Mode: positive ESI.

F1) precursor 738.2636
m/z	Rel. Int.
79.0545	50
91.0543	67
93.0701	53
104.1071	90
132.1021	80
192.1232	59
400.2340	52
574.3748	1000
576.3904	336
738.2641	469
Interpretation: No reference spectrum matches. No formula scored well. Low-mass fragments fit 132.1021 C6H14NO2+, 104.1071 C5H14NO+, 93.0701 C7H9+, 91.0543 C7H7+, 79.0545 C6H7+. Observed at 13.0 min.

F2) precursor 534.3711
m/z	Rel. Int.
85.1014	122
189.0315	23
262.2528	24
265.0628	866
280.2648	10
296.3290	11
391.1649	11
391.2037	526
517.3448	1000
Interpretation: Best ion formula, uncertain: C31H53NO4P+. Class: Organic phosphoric acids and derivatives. (p = 0.68). Observed at 12.9 min.

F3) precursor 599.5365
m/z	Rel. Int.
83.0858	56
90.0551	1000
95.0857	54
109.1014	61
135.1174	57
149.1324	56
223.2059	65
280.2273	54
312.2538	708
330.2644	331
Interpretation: Tentatively 2-(8-octadecanoyloxypentadecanoylamino)acetic acid, CCCCCCCCCCCCCCCCCC(=O)OC(CCCCCCC)CCCCCCC(=O)NCC(=O)O or a related isomer (C35H67NO5, [M+NH4]+). Class: Carboxylic acids and derivatives. (p = 0.51). Observed at 13.0 min.

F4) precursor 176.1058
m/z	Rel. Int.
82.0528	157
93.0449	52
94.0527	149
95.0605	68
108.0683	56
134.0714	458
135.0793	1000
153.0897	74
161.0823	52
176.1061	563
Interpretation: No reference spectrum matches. No formula scored well. Low-mass fragments fit 161.0823 C8H9N4+, 134.0714 C7H8N3+. Observed at 12.9 min.

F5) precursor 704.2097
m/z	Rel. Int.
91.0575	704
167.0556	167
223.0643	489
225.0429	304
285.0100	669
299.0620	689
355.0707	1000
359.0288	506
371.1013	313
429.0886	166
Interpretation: Likely siloxane background ion. (p = 0.95). Observed at 12.9 min.

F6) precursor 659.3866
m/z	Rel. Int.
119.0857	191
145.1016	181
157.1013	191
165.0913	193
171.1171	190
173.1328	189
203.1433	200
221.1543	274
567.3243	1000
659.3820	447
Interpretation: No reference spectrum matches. Tentative formulas, best first: C41H56O5P+, score 0.23; C31H55N4O11+, score 0.19. Low-mass fragments fit 173.1328 C13H17+, 171.1171 C13H15+, 165.0913 C10H13O2+, 157.1013 C12H13+, 119.0857 C9H11+. Observed at 12.9 min.

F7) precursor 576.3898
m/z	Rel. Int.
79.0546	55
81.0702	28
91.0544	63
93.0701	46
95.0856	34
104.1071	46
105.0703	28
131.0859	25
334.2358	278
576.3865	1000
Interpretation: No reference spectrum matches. Tentative formulas, best first: C33H54NO7+, score 0.89. Low-mass fragments fit 104.1071 C5H14NO+, 95.0856 C7H11+, 93.0701 C7H9+, 91.0544 C7H7+, 79.0546 C6H7+. Observed at 12.9 min.

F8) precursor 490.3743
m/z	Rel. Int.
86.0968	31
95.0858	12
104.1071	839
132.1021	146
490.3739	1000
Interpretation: Likely LDGCC 16:0, CCCCCCCCCCCCCCCC(=O)OCC(O)COC(OCC[N+](C)(C)C)C(=O)[O-] or a close isomer (C26H51NO7, [M+H]+). (p = 0.84). Observed at 13.1 min.
Possible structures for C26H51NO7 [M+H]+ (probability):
- LDGCC 16:0, CCCCCCCCCCCCCCCC(=O)OCC(O)COC(OCC[N+](C)(C)C)C(=O)[O-] (84%)
- not listed (16%)

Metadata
Source given for the study: environmental samples
Mass spectrometer: Q Exactive
Preparation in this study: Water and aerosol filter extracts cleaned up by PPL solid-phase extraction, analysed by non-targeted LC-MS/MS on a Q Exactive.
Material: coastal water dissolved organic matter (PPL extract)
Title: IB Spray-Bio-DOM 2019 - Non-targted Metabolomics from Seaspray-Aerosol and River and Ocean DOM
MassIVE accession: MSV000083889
